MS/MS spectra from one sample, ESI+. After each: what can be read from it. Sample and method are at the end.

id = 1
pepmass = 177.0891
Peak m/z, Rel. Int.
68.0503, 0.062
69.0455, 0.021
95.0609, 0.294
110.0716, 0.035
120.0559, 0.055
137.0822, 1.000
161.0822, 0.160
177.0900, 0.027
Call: Low-mass fragments fit 68.0503 C4H6N+. No confident formula. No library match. tR 0.3 min.

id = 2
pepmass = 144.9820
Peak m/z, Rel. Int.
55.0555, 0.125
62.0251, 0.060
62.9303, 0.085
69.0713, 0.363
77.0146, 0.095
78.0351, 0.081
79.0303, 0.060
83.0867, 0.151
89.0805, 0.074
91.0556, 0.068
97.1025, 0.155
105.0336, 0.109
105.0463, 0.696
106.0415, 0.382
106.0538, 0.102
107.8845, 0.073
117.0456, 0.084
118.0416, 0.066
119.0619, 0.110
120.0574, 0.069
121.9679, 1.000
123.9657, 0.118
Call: Reads as inorganic or metal-containing ion. This scan alone may not settle the call. tR 0.4 min.

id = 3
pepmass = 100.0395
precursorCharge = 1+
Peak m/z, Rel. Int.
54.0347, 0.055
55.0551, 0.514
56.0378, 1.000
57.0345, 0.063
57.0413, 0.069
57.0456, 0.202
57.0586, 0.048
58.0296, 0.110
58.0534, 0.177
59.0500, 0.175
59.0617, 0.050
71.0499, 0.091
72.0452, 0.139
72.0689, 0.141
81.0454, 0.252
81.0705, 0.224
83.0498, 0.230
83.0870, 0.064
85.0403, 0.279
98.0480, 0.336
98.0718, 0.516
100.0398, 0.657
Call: Precursor loses CO to 72.0452, C2H2O to 58.0296. Low-mass fragments fit 72.0452 C3H6NO+, 58.0296 C2H4NO+, 57.0345 C3H5O+, 54.0347 C3H4N+. No confident formula. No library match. tR 0.4 min.

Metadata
Species named by the depositors: Law enforcement seizures, Powder
Extract: methanol
Material: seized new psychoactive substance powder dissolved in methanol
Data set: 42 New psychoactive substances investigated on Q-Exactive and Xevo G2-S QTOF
